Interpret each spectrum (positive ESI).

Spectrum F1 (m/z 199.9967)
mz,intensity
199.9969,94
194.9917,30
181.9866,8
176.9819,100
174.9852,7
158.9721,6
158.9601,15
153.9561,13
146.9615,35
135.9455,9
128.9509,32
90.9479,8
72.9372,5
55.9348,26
Likely inorganic or metal-containing ion. Estimated probability 0.80. RT = 586 s

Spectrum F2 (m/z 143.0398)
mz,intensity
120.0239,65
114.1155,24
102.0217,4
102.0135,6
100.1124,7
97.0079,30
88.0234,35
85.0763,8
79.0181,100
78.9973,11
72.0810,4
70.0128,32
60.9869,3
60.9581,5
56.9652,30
Not annotated. RT = 587 s

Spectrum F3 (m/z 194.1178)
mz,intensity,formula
194.1180,100,C11H16NO2+ (precursor)
135.0443,67,C8H7O2+ (C3H9N lost)
107.0494,19,C7H7O+ (C4H9NO lost)
58.0656,14,C3H8N+ (C8H8O2 lost)
Ion C11H16NO2+, likely [M]+ of C11H16NO2; structure open. Estimated probability 0.88. RT = 588 s.
Structure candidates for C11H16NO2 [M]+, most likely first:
- 0.52 (4-carboxyphenyl)methyl-trimethylazanium, C[N+](C)(C)Cc1ccc(C(=O)O)cc1
- 0.06 (3-carboxyphenyl)methyl-trimethylazanium, C[N+](C)(C)Cc1cccc(C(=O)O)c1
- 0.42 none of these

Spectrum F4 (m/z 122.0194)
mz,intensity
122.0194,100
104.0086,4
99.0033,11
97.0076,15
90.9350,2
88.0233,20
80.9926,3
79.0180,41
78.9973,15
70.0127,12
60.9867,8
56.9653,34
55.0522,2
Losses from the precursor: H2O to 104.0086. RT = 588 s

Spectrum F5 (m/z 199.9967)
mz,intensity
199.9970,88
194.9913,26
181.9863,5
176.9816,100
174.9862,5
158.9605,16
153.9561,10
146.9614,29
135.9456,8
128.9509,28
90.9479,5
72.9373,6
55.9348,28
Likely inorganic or metal-containing ion. Estimated probability 0.80. RT = 595 s

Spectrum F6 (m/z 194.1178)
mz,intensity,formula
194.1181,100,C11H16NO2+ (precursor)
139.9728,4,
135.0442,70,C8H7O2+ (C3H9N lost)
107.0492,25,C7H7O+ (C4H9NO lost)
104.0028,4,
99.0486,4,
58.0655,17,C3H8N+ (C8H8O2 lost)
Ion C11H16NO2+, likely [M]+ of C11H16NO2; structure open. Estimated probability 0.87. RT = 596 s.
Structure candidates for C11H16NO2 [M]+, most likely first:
- 0.52 (4-carboxyphenyl)methyl-trimethylazanium, C[N+](C)(C)Cc1ccc(C(=O)O)cc1
- 0.06 (3-carboxyphenyl)methyl-trimethylazanium, C[N+](C)(C)Cc1cccc(C(=O)O)c1
- 0.42 none of these

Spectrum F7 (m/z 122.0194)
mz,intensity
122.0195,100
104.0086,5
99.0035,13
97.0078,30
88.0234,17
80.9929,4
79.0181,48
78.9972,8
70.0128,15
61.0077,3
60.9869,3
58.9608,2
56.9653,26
Losses from the precursor: H2O to 104.0086. RT = 596 s

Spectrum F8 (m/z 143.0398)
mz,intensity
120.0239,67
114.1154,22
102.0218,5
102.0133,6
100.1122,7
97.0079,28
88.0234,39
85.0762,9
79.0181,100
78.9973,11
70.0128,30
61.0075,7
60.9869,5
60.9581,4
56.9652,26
No confident match or formula. RT = 604 s

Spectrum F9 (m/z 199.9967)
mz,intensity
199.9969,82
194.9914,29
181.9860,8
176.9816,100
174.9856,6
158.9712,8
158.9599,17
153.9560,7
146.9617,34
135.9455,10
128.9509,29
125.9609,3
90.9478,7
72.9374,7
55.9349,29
Likely inorganic or metal-containing ion. Estimated probability 0.80. RT = 611 s

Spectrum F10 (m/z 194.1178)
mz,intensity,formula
194.1179,100,C11H16NO2+ (precursor)
154.8322,6,
135.0444,59,C8H7O2+ (C3H9N lost)
107.0495,8,C7H7O+ (C4H9NO lost)
94.1218,5,
58.0655,13,C3H8N+ (C8H8O2 lost)
Ion C11H16NO2+, likely [M]+ of C11H16NO2; structure open. Estimated probability 0.87. RT = 613 s.
Structure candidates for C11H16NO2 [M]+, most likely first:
- 0.52 (4-carboxyphenyl)methyl-trimethylazanium, C[N+](C)(C)Cc1ccc(C(=O)O)cc1
- 0.06 (3-carboxyphenyl)methyl-trimethylazanium, C[N+](C)(C)Cc1cccc(C(=O)O)c1
- 0.42 none of these

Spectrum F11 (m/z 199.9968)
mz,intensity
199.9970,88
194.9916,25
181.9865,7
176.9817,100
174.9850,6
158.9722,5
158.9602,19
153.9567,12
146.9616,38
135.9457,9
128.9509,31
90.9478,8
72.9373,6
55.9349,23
Likely inorganic or metal-containing ion. Estimated probability 0.80. RT = 620 s

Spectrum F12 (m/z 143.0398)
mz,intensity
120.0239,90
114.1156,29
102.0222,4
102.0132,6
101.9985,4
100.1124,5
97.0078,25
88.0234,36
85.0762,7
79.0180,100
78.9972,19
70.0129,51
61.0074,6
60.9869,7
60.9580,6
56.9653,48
No annotation. RT = 620 s

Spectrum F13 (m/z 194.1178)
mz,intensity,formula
194.1180,100,C11H16NO2+ (precursor)
135.0443,66,C8H7O2+ (C3H9N lost)
130.0170,2,
107.0494,18,C7H7O+ (C4H9NO lost)
58.0656,18,C3H8N+ (C8H8O2 lost)
Ion C11H16NO2+, likely [M]+ of C11H16NO2; structure open. Estimated probability 0.88. RT = 621 s.
Structure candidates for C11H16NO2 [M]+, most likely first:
- 0.52 (4-carboxyphenyl)methyl-trimethylazanium, C[N+](C)(C)Cc1ccc(C(=O)O)cc1
- 0.06 (3-carboxyphenyl)methyl-trimethylazanium, C[N+](C)(C)Cc1cccc(C(=O)O)c1
- 0.42 none of these

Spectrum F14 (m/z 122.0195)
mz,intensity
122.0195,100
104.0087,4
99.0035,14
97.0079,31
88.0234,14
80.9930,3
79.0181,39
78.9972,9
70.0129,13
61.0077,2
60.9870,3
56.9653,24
Losses from the precursor: H2O to 104.0087. RT = 621 s

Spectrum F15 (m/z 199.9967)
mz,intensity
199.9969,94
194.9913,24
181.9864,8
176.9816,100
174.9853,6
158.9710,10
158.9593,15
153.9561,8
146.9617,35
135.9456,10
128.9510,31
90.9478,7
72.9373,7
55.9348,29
Likely inorganic or metal-containing ion. Estimated probability 0.80. RT = 628 s

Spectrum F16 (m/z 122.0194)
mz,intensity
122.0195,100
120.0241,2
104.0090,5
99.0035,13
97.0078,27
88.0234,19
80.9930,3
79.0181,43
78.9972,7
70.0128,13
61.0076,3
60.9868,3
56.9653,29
Losses from the precursor: H2O to 104.0090. RT = 630 s

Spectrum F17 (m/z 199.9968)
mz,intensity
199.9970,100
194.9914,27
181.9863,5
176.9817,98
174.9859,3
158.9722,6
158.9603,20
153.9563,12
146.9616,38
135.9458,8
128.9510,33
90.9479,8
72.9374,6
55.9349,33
Likely inorganic or metal-containing ion. Estimated probability 0.80. RT = 637 s

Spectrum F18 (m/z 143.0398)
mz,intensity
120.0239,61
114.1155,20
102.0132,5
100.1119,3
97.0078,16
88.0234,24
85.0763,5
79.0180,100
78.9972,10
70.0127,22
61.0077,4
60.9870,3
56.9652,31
No confident match or formula. RT = 637 s

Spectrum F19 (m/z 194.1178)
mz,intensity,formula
194.1180,100,C11H16NO2+ (precursor)
135.0443,61,C8H7O2+ (C3H9N lost)
130.0176,3,
107.0494,17,C7H7O+ (C4H9NO lost)
58.0656,16,C3H8N+ (C8H8O2 lost)
Ion C11H16NO2+, likely [M]+ of C11H16NO2; structure open. Estimated probability 0.88. RT = 638 s.
Structure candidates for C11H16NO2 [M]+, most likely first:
- 0.52 (4-carboxyphenyl)methyl-trimethylazanium, C[N+](C)(C)Cc1ccc(C(=O)O)cc1
- 0.06 (3-carboxyphenyl)methyl-trimethylazanium, C[N+](C)(C)Cc1cccc(C(=O)O)c1
- 0.42 none of these

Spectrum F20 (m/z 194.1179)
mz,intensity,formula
194.1180,100,C11H16NO2+ (precursor)
135.0443,64,C8H7O2+ (C3H9N lost)
130.0175,4,
107.0493,18,C7H7O+ (C4H9NO lost)
58.0656,14,C3H8N+ (C8H8O2 lost)
Ion C11H16NO2+, likely [M]+ of C11H16NO2; structure open. Estimated probability 0.88. RT = 646 s.
Structure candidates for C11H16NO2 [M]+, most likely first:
- 0.52 (4-carboxyphenyl)methyl-trimethylazanium, C[N+](C)(C)Cc1ccc(C(=O)O)cc1
- 0.06 (3-carboxyphenyl)methyl-trimethylazanium, C[N+](C)(C)Cc1cccc(C(=O)O)c1
- 0.42 none of these

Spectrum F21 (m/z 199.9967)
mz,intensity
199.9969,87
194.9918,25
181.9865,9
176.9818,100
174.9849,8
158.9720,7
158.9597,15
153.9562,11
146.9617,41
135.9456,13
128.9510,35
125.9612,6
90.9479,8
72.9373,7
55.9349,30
Likely inorganic or metal-containing ion. Estimated probability 0.80. RT = 653 s

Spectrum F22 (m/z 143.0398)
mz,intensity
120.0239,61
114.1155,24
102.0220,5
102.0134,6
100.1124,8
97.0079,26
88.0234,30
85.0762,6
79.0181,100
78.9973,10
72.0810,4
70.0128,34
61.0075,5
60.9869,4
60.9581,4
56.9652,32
No confident match or formula. RT = 654 s

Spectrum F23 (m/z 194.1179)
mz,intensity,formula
194.1179,100,C11H16NO2+ (precursor)
135.0443,59,C8H7O2+ (C3H9N lost)
130.0170,4,
107.0494,19,C7H7O+ (C4H9NO lost)
58.0656,13,C3H8N+ (C8H8O2 lost)
Ion C11H16NO2+, likely [M]+ of C11H16NO2; structure open. Estimated probability 0.87. RT = 654 s.
Structure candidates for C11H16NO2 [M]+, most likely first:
- 0.52 (4-carboxyphenyl)methyl-trimethylazanium, C[N+](C)(C)Cc1ccc(C(=O)O)cc1
- 0.06 (3-carboxyphenyl)methyl-trimethylazanium, C[N+](C)(C)Cc1cccc(C(=O)O)c1
- 0.42 none of these

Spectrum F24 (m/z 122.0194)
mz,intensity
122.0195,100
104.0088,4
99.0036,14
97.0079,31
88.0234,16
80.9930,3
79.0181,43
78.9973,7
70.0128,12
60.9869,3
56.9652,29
Losses from the precursor: H2O to 104.0088. RT = 655 s

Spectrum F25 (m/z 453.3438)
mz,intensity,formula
453.3449,100,C24H45N4O4+ (precursor)
435.3339,18,C24H43N4O3+ (H2O lost)
331.1640,4,
244.9855,4,
156.0120,4,
144.8817,5,
114.1292,4,
114.0914,29,C6H12NO+
113.1078,7,C6H13N2+
111.1017,4,
110.1366,4,
96.0810,26,C6H10N+
Best ion formula, uncertain: C24H45N4O4+. Estimated probability 0.85. RT = 659 s.
Structure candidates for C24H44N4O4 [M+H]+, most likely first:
- 0.27 O=C1CCCCCNC(=O)CCCCCNC(=O)CCCCCNC(=O)CCCCCN1
- 0.73 none of these

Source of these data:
Organism or sample type: Camellia sinensis
Instrument: Thermo Q-Exactive Focus
Material: dark tea leaves
Project: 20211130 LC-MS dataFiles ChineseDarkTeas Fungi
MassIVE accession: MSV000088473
